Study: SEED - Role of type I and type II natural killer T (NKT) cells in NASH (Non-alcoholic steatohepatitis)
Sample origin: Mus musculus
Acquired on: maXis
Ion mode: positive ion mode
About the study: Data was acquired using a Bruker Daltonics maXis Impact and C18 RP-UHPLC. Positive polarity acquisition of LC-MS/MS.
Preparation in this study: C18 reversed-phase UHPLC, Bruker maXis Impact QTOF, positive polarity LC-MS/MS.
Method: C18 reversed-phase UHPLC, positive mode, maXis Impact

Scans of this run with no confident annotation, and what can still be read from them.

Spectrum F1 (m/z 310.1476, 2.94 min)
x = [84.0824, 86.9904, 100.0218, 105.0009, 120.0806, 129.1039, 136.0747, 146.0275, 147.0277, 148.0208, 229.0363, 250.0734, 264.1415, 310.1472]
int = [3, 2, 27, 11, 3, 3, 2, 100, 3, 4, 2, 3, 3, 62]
ion = ["", "", "C4H6NS+", "C3H5O2S+", "", "", "", "C5H8NO2S+ (loss of C11H16O)", "", "", "", "", "", "C16H24NO3S+ precursor"]
Ion formula probably C16H24NO3S+. A better scan would help confirm this. (p = 0.73).
Structure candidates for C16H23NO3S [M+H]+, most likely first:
- 21% CCC(C)(C)c1ccc(OCC2NC(C(=O)O)CS2)cc1
- 4% Cc1ccc(C(C)(C)C)c(OCC2NC(C(=O)O)CS2)c1
- 75% other

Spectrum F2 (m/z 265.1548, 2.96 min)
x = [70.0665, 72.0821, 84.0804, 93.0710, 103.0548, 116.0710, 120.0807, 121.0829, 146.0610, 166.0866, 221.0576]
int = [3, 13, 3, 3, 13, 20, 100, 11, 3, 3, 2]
ion = ["", "", "", "", "C8H7+ (loss of C6H14N2O3)", "C5H10NO2+ (loss of C9H11NO)", "C8H10N+ (loss of C6H11NO3)", "", "", "", ""]
Likely Phenylalanylvaline, CC(C)C(NC(=O)C(N)Cc1ccccc1)C(=O)O or a close isomer (C14H20N2O3, [M+H]+). Likely class: Carboxylic acids and derivatives. (p = 0.75).
Structure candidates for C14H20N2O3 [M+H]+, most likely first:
- 75% Phenylalanylvaline, CC(C)C(NC(=O)C(N)Cc1ccccc1)C(=O)O
- 25% other

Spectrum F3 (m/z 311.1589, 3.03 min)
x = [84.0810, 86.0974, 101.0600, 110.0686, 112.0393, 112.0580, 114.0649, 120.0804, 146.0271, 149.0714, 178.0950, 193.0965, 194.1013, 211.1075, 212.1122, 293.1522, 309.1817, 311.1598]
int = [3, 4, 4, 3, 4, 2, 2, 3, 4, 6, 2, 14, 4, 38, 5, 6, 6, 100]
ion = ["C5H10N+", "C5H12N+", "C5H9O2+", "", "C5H6NO2+ (loss of C10H17NO3)", "", "", "C8H10N+ (loss of C7H13NO5)", "", "C8H9N2O+ (loss of C7H14O4)", "", "C10H13N2O2+ (loss of C5H10O3)", "", "C10H15N2O3+ (loss of C5H8O2)", "", "", "", "C15H23N2O5+ precursor"]
Ion formula probably C15H23N2O5+. (p = 0.59)

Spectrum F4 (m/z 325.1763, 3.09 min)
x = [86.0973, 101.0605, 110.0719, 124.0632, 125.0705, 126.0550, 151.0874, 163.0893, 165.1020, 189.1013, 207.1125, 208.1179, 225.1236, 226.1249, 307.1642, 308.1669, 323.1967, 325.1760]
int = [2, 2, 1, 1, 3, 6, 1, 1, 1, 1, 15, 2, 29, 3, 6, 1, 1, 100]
Candidate ion formulas, none certain: C16H25N2O5+ 0.57. If right, neutral C16H24N2O5, [M+H]+. If C16H25N2O5+: assigned ions: 225.1236 C11H17N2O3+, 207.1125 C11H15N2O2+, 151.0874 C8H11N2O+, 126.0550 C6H8NO2+, 125.0705 C6H9N2O+, 101.0605 C5H9O2+, 86.0973 C5H12N+.

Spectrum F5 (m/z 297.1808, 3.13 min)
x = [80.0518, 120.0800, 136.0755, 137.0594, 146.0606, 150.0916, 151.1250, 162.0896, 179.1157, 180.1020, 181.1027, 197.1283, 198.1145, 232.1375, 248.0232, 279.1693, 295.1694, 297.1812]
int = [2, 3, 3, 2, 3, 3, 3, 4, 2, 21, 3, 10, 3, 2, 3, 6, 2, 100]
ion = ["", "C8H10N+ (loss of C7H15NO4)", "C8H10NO+ (loss of C7H15NO3)", "C8H9O2+ (loss of C7H16N2O2)", "C9H8NO+ (loss of C6H17NO3)", "C9H12NO+ (loss of C6H13NO3)", "", "", "", "C10H14NO2+ (loss of C5H11NO2)", "", "C10H17N2O2+ (loss of C5H8O2)", "C13H14N2+•", "", "", "", "", "C15H25N2O4+ precursor"]
Likely formula C15H24N2O4 ([M+H]+, ion C15H25N2O4+). (p = 0.86)

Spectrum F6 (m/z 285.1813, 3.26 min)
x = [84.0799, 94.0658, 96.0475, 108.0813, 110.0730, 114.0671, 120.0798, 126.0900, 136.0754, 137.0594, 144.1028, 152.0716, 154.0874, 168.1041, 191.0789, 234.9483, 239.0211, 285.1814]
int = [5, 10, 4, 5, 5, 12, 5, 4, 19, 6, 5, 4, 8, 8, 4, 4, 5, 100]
ion = ["C5H10N+", "C6H8N+ (loss of C8H17NO4)", "", "C7H10N+ (loss of C7H15NO4)", "", "", "", "", "C8H10NO+ (loss of C6H15NO3)", "C8H9O2+ (loss of C6H16N2O2)", "C7H14NO2+ (loss of C7H11NO2)", "C8H10NO2+ (loss of C6H15NO2)", "", "", "", "", "", ""]
Ion formula probably C14H25N2O4+. Another ion of the same compound would help confirm this. (p = 0.52)

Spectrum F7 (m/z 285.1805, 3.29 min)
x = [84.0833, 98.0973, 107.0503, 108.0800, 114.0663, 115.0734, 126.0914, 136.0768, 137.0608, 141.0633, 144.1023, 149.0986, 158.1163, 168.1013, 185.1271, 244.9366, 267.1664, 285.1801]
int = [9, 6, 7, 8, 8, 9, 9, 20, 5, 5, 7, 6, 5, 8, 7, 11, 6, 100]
Small ions: 144.1023 C7H14NO2+, 126.0914 C7H12NO+.

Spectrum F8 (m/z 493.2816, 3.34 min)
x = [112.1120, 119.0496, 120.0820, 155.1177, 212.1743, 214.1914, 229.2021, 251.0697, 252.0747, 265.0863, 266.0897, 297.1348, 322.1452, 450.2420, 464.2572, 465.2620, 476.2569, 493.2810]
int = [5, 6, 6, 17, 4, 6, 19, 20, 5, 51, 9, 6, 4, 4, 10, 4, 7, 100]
ion = ["C7H14N+", "C8H7O+", "", "C8H15N2O+", "", "C11H24N3O+", "C11H25N4O+", "C16H11O3+", "", "C17H13O3+", "", "C16H17N4O2+ (loss of C12H20O2)", "", "", "", "", "", "C28H37N4O4+ precursor"]
Tentatively O=C1C2c3cc(ccc3OC2c2ccc(O)cc2)C2CC(O)=NCCCN1CCCCNCCCN2 or a related isomer (C28H36N4O4, [M+H]+). (p = 0.51).
Structure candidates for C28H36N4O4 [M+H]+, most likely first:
- 35% O=C1C2c3cc(ccc3OC2c2ccc(O)cc2)C2CC(O)=NCCCN1CCCCNCCCN2
- 12% O=C1CC2NCCCNCCCCN(CCCN1)C(=O)C=Cc1ccc(O)c(c1)Oc1ccc2cc1
- 11% O=C1CC2NCCCNCCCCN(CCCN1)C(=O)C1c3c(cccc32)OC1c1ccc(O)cc1
- 6% O=C1CC2NCCCCNCCCN(CCCN1)C(=O)C1c3cc2ccc3OC1c1ccc(O)cc1
- 36% other

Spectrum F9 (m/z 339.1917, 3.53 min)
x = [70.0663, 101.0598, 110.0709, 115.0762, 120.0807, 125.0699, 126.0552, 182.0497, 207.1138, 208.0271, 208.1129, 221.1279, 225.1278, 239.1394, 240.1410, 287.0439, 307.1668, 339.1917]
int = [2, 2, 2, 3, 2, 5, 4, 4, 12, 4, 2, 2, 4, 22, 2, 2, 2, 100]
ion = ["", "C5H9O2+", "", "C6H11O2+", "C8H10N+", "", "C6H8NO2+", "", "C11H15N2O2+ (loss of C6H12O3)", "", "C15H14N+ (loss of C2H13NO5)", "C12H17N2O2+ (loss of C5H10O3)", "C16H17O+ (loss of CH10N2O4)", "C12H19N2O3+ (loss of C5H8O2)", "", "", "", "C17H27N2O5+ precursor"]
Ion formula probably C17H27N2O5+. (p = 0.59)

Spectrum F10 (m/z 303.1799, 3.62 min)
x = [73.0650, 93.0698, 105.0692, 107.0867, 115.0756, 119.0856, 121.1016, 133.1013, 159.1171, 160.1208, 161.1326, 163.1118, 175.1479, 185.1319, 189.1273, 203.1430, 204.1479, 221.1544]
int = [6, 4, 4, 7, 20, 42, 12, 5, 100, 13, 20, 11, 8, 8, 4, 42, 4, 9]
ion = ["C4H9O+", "C7H9+", "", "", "C6H11O2+ (loss of C9H16O4)", "C9H11+ (loss of C6H16O6)", "C9H13+ (loss of C6H14O6)", "C10H13+ (loss of C5H14O6)", "C12H15+ (loss of C3H12O6)", "", "C12H17+ (loss of C3H10O6)", "C11H15O+ (loss of C4H12O5)", "C13H19+ (loss of C2H8O6)", "C14H17+ (loss of CH10O6)", "C13H17O+ (loss of C2H10O5)", "C14H19O+ (loss of CH8O5)", "", "C14H21O2+ (loss of CH6O4)"]
Likely formula C15H26O6 ([M+H]+, ion C15H27O6+). (p = 0.70)

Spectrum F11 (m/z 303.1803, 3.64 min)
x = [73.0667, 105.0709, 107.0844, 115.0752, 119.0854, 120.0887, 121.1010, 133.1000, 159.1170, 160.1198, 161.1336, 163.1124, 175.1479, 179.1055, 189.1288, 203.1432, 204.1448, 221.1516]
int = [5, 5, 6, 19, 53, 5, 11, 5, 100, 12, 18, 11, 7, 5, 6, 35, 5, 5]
ion = ["", "C8H9+ (loss of C7H18O6)", "", "C6H11O2+ (loss of C9H16O4)", "C9H11+ (loss of C6H16O6)", "", "C9H13+ (loss of C6H14O6)", "", "C12H15+ (loss of C3H12O6)", "", "C12H17+ (loss of C3H10O6)", "C11H15O+ (loss of C4H12O5)", "C13H19+ (loss of C2H8O6)", "", "", "C14H19O+ (loss of CH8O5)", "", ""]
Likely formula C15H26O6 ([M+H]+, ion C15H27O6+). (p = 0.70)

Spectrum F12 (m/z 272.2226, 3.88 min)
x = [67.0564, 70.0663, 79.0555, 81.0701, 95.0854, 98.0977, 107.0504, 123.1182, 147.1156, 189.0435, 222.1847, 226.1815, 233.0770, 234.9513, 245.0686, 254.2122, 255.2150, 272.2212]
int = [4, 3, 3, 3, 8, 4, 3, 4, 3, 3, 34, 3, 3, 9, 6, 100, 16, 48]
ion = ["", "", "", "", "C7H11+ (loss of C8H19NO3)", "", "", "", "", "", "C14H24NO+ (loss of CH6O2)", "", "", "", "", "C15H28NO2+ (loss of H2O)", "", "C15H30NO3+ precursor"]
Tentatively COC(=O)CCCCCCCC1CCC(O)C(C)N1 (C15H29NO3, [M+H]+). (p = 0.52).
Structure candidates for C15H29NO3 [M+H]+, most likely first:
- 52% COC(=O)CCCCCCCC1CCC(O)C(C)N1
- 48% other

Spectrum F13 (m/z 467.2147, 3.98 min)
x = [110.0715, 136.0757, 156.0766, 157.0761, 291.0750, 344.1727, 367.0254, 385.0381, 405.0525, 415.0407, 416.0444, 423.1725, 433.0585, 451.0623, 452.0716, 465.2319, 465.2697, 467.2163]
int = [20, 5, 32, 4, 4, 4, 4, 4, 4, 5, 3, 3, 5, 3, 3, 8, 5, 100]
Ion formula probably C24H32N2NaO6+. Another ion of the same compound would help confirm this.

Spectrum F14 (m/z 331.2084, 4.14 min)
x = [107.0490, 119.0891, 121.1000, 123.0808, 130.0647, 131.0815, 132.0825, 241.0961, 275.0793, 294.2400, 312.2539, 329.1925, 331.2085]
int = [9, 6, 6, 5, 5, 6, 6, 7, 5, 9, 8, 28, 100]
Small ions: 131.0815 C5H11N2O2+, 123.0808 C8H11O+, 107.0490 C7H7O+.

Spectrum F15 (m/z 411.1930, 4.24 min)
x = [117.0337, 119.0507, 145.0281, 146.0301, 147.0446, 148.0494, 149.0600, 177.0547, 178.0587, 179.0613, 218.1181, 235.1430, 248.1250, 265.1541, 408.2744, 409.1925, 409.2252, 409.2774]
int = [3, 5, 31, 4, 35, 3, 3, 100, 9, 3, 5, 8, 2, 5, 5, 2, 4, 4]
ion = ["", "", "C9H5O2+", "", "C9H7O2+ coumaroyl acylium", "", "", "C10H9O3+ feruloyl acylium", "", "", "C13H16NO2+ (loss of C10H11NO3)", "", "", "C14H21N2O3+ (loss of C9H6O2)", "", "", "", ""]
Likely COc1cc(C=CC(=O)NCCCCNC(=O)C=Cc2ccc(O)cc2)ccc1O (C23H26N2O5, [M+H]+). Likely class: Cinnamic acids and derivatives. (p = 0.71).
Structure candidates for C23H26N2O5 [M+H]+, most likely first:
- 71% COc1cc(C=CC(=O)NCCCCNC(=O)C=Cc2ccc(O)cc2)ccc1O
- 4% Coumaroyl feruloylputrescine, COc1cc(C=CC(=O)N(CCCCN)C(=O)C=Cc2ccc(O)cc2)ccc1O
- 25% other
